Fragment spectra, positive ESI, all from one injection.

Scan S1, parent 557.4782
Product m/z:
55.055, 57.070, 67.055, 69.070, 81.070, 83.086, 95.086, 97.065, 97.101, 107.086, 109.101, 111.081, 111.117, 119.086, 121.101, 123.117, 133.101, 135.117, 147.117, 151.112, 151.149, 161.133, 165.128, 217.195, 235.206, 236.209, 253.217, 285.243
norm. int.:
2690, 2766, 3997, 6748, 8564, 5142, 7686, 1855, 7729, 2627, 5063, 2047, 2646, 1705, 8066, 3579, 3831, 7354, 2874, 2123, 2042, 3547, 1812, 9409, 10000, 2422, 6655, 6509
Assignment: By mass alone: 165.128 C11H17O+, 161.133 C12H17+, 151.149 C11H19+, 151.112 C10H15O+, 147.117 C11H15+, 135.117 C10H15+, 133.101 C10H13+, 123.117 C9H15+, 119.086 C9H11+, 111.117 C8H15+, 111.081 C7H11O+, 109.101 C8H13+, 107.086 C8H11+, 97.101 C7H13+, 97.065 C6H9O+, 95.086 C7H11+, 83.086 C6H11+, 81.070 C6H9+, 69.070 C5H9+, 67.055 C5H7+, 57.070 C4H9+, 55.055 C4H7+. RT = 7.2 min

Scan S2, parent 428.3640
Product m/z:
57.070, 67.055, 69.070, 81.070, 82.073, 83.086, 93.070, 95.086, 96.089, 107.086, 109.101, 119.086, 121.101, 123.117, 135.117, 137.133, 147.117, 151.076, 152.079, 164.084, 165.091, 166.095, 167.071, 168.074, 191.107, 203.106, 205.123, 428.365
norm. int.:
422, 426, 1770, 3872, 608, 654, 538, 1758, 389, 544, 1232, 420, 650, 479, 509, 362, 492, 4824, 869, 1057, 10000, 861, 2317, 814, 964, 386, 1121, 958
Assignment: By mass alone: 167.071 C9H11O3+, 165.091 C10H13O2+, 151.076 C9H11O2+, 135.117 C10H15+, 109.101 C8H13+, 107.086 C8H11+, 95.086 C7H11+, 93.070 C7H9+, 83.086 C6H11+, 81.070 C6H9+, 69.070 C5H9+. RT = 7.2 min

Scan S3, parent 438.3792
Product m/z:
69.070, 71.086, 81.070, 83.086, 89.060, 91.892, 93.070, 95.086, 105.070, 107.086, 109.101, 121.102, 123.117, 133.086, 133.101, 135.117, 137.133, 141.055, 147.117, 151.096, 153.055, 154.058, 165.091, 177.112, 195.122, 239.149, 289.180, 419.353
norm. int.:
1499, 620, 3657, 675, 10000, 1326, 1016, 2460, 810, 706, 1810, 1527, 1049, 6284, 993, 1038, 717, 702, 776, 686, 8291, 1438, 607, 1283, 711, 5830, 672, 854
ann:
C5H9+, C5H11+, C6H9+, C6H11+, -, -, C7H9+, C7H11+, C8H9+, C8H11+, C8H13+, -, C9H15+, -, C10H13+, C10H15+, C10H17+, C7H9O3+, C11H15+, C6H15O4+, -, -, C10H13O2+, -, C8H19O5+, C10H23O6+, -, -
Assignment: Ion C23H52NO6+, likely [M+NH4]+ of C23H48O6; structure open. Likely class: Organooxygen compounds. This scan alone may not settle the call. Estimated probability 0.88. RT = 7.2 min.
Possible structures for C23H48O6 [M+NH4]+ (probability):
- 2-[2-[2-[2-(2-tridecoxyethoxy)ethoxy]ethoxy]ethoxy]ethanol, CCCCCCCCCCCCCOCCOCCOCCOCCOCCO: 0.15
- CCCCCCCCCCCC(C)OCCOCCOCCOCCOCCO (in silico): 0.11
- something else: 0.74

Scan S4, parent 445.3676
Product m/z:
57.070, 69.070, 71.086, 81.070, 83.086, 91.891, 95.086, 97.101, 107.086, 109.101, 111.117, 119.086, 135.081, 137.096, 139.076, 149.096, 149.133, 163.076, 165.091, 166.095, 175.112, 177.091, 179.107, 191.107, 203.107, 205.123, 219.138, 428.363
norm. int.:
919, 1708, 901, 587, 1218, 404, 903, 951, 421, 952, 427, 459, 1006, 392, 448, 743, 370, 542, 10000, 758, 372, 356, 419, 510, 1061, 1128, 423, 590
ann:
C4H9+, C5H9+, C5H11+, C6H9+, C6H11+, -, C7H11+, C7H13+, C8H11+, C8H13+, C8H15+, C9H11+, C9H11O+, -, C8H11O2+, C10H13O+, -, C10H11O2+, C10H13O2+, -, -, -, C11H15O2+, C12H15O2+, C13H15O2+, C13H17O2+, C14H19O2+, -
Assignment: Ion C29H49O3+, likely [M+H]+ of C29H48O3; structure open. Likely class: Prenol lipids. Estimated probability 0.82. RT = 7.1 min.
Possible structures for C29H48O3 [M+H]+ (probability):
- Cc1c(C)c2c(c(C)c1O)CC(=O)C(C)(CCCC(C)CCCC(C)CCCC(C)C)O2: 0.17
- Cc1c(C)c2c(c(C)c1O)CCC(C)(CCCC(C)CCCC(C)CCCC1(C)CO1)O2 (in silico): 0.06
- something else: 0.77

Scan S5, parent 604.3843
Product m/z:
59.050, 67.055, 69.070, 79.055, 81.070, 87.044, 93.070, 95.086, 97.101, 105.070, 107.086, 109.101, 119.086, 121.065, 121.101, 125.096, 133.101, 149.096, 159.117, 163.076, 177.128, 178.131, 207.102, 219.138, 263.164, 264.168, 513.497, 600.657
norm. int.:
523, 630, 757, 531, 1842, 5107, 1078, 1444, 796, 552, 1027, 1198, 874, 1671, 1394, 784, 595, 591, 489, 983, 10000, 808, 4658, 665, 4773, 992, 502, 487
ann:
C3H7O+, C5H7+, C5H9+, C6H7+, C6H9+, C4H7O2+, C7H9+, C7H11+, C7H13+, C8H9+, C8H11+, C8H13+, C9H11+, C8H9O+, -, C8H13O+, C10H13+, C10H13O+, C12H15+, C10H11O2+, C12H17O+, -, C12H15O3+, C14H19O2+, C16H23O3+, -, -, -
Assignment: Tentatively Cc1cc(CCC(=O)OCCOCCOCCOC(=O)CCc2cc(C)c(O)c(C(C)(C)C)c2)cc(C(C)(C)C)c1O (C34H50O8, [M+NH4]+). Likely class: Benzene and substituted derivatives. Estimated probability 0.58. RT = 7.1 min.
Possible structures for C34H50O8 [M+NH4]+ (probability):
- Cc1cc(CCC(=O)OCCOCCOCCOC(=O)CCc2cc(C)c(O)c(C(C)(C)C)c2)cc(C(C)(C)C)c1O: 0.58
- CCCCc1cc(CCC(=O)OCCOCCOCCOC(=O)CCc2cc(C)c(O)c(CCCC)c2)cc(C)c1O: 0.06
- something else: 0.36

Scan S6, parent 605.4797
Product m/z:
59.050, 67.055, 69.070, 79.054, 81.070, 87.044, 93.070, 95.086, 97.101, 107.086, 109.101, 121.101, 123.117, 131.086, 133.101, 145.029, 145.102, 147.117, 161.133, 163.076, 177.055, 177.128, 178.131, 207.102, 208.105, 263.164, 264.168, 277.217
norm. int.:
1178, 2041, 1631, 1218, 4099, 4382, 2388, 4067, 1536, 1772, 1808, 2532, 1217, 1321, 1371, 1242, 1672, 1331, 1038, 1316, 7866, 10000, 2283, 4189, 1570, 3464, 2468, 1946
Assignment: By mass alone: 161.133 C12H17+, 147.117 C11H15+, 145.102 C11H13+, 133.101 C10H13+, 131.086 C10H11+, 123.117 C9H15+, 109.101 C8H13+, 107.086 C8H11+, 97.101 C7H13+, 95.086 C7H11+, 93.070 C7H9+, 87.044 C4H7O2+, 81.070 C6H9+, 79.054 C6H7+, 69.070 C5H9+, 67.055 C5H7+. RT = 7.1 min

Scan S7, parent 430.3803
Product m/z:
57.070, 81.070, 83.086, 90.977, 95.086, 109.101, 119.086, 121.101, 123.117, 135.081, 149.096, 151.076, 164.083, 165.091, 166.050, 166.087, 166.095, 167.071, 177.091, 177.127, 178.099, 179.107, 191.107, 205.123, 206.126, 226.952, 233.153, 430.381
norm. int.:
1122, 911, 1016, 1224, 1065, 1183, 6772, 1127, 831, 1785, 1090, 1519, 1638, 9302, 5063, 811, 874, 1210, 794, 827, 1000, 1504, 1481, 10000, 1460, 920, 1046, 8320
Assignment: By mass alone: 167.071 C9H11O3+, 166.087 C9H12NO2+, 165.091 C10H13O2+, 151.076 C9H11O2+, 149.096 C10H13O+, 135.081 C9H11O+, 123.117 C9H15+, 119.086 C9H11+, 109.101 C8H13+, 95.086 C7H11+, 83.086 C6H11+, 81.070 C6H9+, 57.070 C4H9+. RT = 7.1 min

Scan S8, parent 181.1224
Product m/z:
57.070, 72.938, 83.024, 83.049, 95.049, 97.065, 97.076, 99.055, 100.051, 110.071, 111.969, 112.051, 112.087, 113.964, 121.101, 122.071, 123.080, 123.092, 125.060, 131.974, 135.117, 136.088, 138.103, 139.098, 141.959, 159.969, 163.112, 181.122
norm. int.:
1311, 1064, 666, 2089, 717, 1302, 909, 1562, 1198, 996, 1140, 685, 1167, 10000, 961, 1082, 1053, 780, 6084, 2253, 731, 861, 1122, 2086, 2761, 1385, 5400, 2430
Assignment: Ion C11H17O2+, likely [M+H]+ of C11H16O2; structure open. RT = 7.1 min

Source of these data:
Sample origin: Mus musculus
MS platform: Q Exactive
Preparation in this study: Feces extracted with cold 50% methanol (10 uL per mg), bead homogenized. UHPLC Kinetex C18, water/acetonitrile with 0.1% formic acid, 10 min gradient, Q Exactive, positive ESI, DDA.
Material: feces
Method: C18 positive mode DDA Q Exactive
Data set: Maternal Infant Mouse Antibiotics
Tags: antibiotics, milk
MassIVE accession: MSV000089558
